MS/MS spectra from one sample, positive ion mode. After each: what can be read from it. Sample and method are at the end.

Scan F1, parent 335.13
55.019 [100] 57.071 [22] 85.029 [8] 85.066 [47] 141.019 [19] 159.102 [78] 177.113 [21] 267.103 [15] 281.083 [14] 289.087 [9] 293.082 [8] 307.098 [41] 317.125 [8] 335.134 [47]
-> Low-mass fragments fit 159.102 C8H15O3+, 141.019 C6H5O4+, 85.066 C5H9O+, 85.029 C4H5O2+. Formula: undetermined. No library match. RT 6.7 min.

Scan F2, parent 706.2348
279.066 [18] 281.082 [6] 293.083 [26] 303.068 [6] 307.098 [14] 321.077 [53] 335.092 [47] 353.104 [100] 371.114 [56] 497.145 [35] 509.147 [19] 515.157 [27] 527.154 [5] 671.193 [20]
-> Formula: undetermined. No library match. RT 6.7 min.

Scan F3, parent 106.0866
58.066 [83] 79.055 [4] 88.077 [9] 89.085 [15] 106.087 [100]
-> Low-mass fragments fit 88.077 C4H10NO+. Formula: undetermined. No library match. RT 6.7 min.

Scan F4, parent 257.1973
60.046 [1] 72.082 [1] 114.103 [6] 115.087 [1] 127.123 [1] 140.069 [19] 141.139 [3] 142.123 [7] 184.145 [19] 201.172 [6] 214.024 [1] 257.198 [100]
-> Low-mass fragments fit 142.123 C8H16NO+, 141.139 C8H17N2+, 115.087 C5H11N2O+, 114.103 C5H12N3+. Formula: undetermined. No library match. RT 6.7 min.

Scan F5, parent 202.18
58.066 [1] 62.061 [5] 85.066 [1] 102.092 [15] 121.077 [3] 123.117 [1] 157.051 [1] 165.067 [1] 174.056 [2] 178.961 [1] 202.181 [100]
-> Low-mass fragments fit 102.092 C5H12NO+. Formula: undetermined. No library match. RT 6.7 min.

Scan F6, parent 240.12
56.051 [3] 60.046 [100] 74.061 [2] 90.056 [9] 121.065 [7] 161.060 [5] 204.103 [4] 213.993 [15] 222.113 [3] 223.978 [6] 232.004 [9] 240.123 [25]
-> Low-mass fragments fit 90.056 C3H8NO2+. Formula: undetermined. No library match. RT 6.8 min.

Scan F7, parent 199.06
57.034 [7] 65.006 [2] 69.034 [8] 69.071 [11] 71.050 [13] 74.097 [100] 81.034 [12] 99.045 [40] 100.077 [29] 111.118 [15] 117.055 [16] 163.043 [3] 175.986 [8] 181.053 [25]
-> Low-mass fragments fit 117.055 C5H9O3+, 99.045 C5H7O2+, 81.034 C5H5O+, 69.071 C5H9+, 69.034 C4H5O+. Formula: undetermined. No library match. RT 6.9 min.

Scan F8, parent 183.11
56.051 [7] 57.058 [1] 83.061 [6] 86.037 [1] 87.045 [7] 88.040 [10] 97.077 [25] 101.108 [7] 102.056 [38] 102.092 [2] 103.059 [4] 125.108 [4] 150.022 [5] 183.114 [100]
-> Low-mass fragments fit 102.092 C5H12NO+, 102.056 C4H8NO2+, 101.108 C5H13N2+, 88.040 C3H6NO2+, 87.045 C4H7O2+. Formula: undetermined. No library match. RT 6.9 min.

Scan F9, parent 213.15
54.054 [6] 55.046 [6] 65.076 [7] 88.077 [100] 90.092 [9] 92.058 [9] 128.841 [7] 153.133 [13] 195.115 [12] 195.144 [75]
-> Low-mass fragments fit 90.092 C4H12NO+. Formula: undetermined. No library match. RT 6.9 min.

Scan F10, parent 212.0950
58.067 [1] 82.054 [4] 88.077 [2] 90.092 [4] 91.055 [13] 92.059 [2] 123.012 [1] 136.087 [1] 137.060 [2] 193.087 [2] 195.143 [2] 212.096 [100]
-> Low-mass fragments fit 91.055 C7H7+, 90.092 C4H12NO+, 88.077 C4H10NO+. Formula: undetermined. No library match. RT 6.9 min.

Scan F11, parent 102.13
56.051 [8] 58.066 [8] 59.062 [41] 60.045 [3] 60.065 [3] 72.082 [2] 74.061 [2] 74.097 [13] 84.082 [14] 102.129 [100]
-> Low-mass fragments fit 74.097 C4H12N+. Formula: undetermined. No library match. RT 6.9 min.

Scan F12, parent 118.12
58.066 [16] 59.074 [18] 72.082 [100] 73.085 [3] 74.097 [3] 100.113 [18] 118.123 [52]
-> Formula: undetermined. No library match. RT 6.9 min.

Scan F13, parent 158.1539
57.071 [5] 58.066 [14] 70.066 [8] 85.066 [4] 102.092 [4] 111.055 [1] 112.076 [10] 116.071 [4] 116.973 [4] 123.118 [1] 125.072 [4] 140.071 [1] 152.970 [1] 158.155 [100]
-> Low-mass fragments fit 102.092 C5H12NO+, 85.066 C5H9O+. Formula: undetermined. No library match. RT 7.0 min.

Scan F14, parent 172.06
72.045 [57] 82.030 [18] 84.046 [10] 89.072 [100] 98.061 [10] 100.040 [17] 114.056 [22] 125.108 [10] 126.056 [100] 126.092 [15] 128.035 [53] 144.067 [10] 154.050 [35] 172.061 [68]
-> Low-mass fragments fit 154.050 C7H8NO3+, 144.067 C6H10NO3+, 128.035 C5H6NO3+, 126.056 C6H8NO2+, 114.056 C5H8NO2+, 100.040 C4H6NO2+, 72.045 C3H6NO+. Formula: undetermined. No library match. RT 7.0 min.

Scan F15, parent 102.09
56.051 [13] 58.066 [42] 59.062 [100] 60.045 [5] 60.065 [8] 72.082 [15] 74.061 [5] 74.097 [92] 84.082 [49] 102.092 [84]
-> Formula: undetermined. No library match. RT 7.0 min.

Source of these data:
Source: Geodermatophilaceae_bacterium
Mass spectrometer: Q Exactive
Preparation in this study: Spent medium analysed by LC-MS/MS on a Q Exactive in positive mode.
Run details: strain: URHB0062; treatment: bacterial isolate incubation in plant exudates; material: spent medium; method: Q Exactive, positive mode, LC-MS/MS
Title: Avena isolates exudates uptake
